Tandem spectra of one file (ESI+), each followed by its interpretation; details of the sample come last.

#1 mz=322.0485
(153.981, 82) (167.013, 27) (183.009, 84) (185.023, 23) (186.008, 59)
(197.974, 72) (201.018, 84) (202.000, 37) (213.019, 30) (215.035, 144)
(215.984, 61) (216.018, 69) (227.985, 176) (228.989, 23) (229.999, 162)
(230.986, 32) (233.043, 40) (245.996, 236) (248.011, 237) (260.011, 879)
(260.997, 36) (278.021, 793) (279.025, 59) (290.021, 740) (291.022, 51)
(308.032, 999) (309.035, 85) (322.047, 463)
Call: Formula candidates: C13H12N3O5S+, score 0.60. If right, neutral C13H11N3O5S, [M+H]+. Assuming C13H12N3O5S+: assigned ions: 308.032 C12H10N3O5S+, 290.021 C12H8N3O4S+, 278.021 C11H8N3O4S+, 260.011 C11H6N3O3S+, 248.011 C10H6N3O3S+, 233.043 C12H9O5+, 215.035 C12H7O4+, 153.981 C2H4NO5S+. Losses from the precursor: CH4O to 290.021. Retention time: 1123 s.

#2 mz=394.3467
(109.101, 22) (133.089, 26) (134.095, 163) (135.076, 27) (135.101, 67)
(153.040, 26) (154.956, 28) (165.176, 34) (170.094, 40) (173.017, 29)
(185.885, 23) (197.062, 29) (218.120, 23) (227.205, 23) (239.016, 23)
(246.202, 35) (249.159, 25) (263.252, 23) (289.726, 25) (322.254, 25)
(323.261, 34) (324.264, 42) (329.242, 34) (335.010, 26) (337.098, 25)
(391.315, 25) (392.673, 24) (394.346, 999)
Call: The ion is C28H44N+. A better scan would help confirm this. Retention time: 1133 s.

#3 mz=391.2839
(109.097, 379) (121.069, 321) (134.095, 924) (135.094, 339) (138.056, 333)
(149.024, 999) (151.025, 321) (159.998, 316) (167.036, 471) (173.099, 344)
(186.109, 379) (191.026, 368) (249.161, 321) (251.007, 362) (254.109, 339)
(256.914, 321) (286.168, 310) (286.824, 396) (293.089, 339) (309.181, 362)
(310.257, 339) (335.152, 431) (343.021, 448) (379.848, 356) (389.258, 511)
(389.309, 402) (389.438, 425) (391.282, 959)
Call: Best ion formula, uncertain: C24H39O4+. Some main peaks are unassigned, so the spectrum may be mixed. Retention time: 1136 s.

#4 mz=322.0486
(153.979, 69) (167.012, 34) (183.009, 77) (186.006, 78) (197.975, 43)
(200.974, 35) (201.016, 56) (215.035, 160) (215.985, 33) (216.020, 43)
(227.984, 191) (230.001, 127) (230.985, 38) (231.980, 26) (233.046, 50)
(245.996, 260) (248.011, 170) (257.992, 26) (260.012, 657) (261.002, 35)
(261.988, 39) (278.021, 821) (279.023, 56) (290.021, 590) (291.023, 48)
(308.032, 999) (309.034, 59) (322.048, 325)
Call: Formula candidates: C13H12N3O5S+, score 0.53. If right, neutral C13H11N3O5S, [M+H]+. Assuming C13H12N3O5S+: fragment formulas: 308.032 C12H10N3O5S+, 290.021 C12H8N3O4S+, 278.021 C11H8N3O4S+, 260.012 C11H6N3O3S+, 248.011 C10H6N3O3S+, 233.046 C12H9O5+, 153.979 C2H4NO5S+. Losses from the precursor: CH4O to 290.021. Retention time: 1153 s.

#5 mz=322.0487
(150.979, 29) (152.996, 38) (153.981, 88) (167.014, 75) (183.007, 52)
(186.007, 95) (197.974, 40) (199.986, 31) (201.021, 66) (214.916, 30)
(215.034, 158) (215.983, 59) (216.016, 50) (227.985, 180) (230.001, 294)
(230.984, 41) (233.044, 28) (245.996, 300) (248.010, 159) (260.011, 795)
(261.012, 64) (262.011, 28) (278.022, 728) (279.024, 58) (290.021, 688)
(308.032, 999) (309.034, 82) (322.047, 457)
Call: Formula candidates: C13H12N3O5S+, score 0.62. If right, neutral C13H11N3O5S, [M+H]+. Assuming C13H12N3O5S+: main product ions: 308.032 C12H10N3O5S+, 290.021 C12H8N3O4S+, 278.022 C11H8N3O4S+, 260.011 C11H6N3O3S+, 248.010 C10H6N3O3S+, 215.034 C12H7O4+, 153.981 C2H4NO5S+. Losses from the precursor: CH4O to 290.021. Retention time: 1187 s.

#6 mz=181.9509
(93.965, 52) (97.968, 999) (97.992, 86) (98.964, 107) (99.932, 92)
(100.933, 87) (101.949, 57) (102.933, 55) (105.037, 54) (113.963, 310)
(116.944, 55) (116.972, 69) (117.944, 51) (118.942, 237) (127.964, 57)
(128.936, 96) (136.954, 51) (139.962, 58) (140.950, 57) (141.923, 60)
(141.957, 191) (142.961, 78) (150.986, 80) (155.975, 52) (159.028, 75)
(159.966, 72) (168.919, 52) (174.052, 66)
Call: Likely inorganic or metal-containing ion. (p = 0.80). Retention time: 1198 s.

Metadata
Acquired on: maXis
Run type: blank
Dataset: Cave Bacteria Metabolic Profiling
